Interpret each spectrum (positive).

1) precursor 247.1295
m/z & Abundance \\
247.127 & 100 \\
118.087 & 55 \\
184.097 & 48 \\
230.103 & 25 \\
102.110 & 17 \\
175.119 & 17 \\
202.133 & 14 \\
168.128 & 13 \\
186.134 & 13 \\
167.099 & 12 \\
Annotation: Ion C10H19N2O5+, likely [M+H]+ of C10H18N2O5; structure open. RT = 38 s

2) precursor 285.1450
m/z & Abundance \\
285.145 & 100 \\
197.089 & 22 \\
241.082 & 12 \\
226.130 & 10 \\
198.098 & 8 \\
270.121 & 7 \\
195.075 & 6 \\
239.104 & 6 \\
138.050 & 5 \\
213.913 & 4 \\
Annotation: Ion formula probably C13H21N2O5+. RT = 39 s

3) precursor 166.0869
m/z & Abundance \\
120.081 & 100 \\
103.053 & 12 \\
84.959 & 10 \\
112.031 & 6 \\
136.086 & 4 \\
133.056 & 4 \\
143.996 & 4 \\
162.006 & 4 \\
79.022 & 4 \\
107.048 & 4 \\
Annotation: Ion C9H12NO2+, likely [M+H]+ of C9H11NO2; structure open. This scan alone may not settle the call. Estimated probability 0.81. RT = 37 s.
Assigned peaks: 103.053 C8H7+ loss of CH5NO2 | 120.081 C8H10N+ loss of CH2O2
Possible structures for C9H11NO2 [M+H]+ (probability): Phenylalanine, NC(Cc1ccccc1)C(=O)O: 0.30 | Atrolactamide, CC(O)(C(N)=O)c1ccccc1: 0.03 | none of these: 0.67

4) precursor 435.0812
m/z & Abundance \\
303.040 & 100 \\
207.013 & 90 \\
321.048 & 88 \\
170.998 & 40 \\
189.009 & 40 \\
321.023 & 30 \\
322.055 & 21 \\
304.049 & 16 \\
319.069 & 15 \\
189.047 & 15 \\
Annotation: Neutral losses: C5H8O4 to 303.040. No confident formula. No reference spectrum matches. RT = 32 s

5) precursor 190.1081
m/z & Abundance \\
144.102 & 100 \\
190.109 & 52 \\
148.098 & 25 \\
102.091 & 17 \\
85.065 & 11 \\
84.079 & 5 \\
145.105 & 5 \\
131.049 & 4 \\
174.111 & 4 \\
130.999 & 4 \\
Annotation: Neutral losses: C2H2O to 148.098, CH2O2 to 144.102. Candidate ion formulas, none certain: C8H16NO4+ (score 0.82, explains 37%). The first would be C8H15NO4 as [M+H]+. Assuming C8H16NO4+: peaks explained: 144.102 C7H14NO2+, 102.091 C5H12NO+, 85.065 C5H9O+. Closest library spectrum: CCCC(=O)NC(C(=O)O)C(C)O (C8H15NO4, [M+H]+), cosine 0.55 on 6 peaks; too weak to name it. RT = 35 s

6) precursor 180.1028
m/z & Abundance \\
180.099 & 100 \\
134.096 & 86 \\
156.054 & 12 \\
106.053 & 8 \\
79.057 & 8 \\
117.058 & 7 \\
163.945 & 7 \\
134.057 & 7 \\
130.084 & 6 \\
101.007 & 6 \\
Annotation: Neutral losses: CH2O2 to 134.096. Low-mass fragments fit 134.096 C9H12N+. Candidate ion formulas, none certain: C10H14NO2+ (score 0.48, explains 38%). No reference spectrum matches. RT = 42 s

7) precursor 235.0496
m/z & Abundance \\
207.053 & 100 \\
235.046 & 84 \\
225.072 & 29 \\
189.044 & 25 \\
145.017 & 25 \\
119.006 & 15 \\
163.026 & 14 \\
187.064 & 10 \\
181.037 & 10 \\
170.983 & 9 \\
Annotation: Reads as metal adduct ion. This scan alone may not settle the call. Estimated probability 0.88. RT = 31 s

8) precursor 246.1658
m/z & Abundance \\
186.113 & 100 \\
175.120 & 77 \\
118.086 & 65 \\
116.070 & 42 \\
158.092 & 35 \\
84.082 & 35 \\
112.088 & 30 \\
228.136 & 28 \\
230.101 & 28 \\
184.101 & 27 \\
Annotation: No confident formula. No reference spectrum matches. RT = 35 s

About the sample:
Sample origin: Homo sapiens
MS platform: maXis impact HD
Study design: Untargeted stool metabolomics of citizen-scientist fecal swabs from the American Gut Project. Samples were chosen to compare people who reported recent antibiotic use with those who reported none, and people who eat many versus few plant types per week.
Extract: 90% ethanol-water
Material: stool (fecal swab)
Method: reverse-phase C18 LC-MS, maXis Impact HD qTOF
Dataset: American Gut Phase 1 - Metabolomics
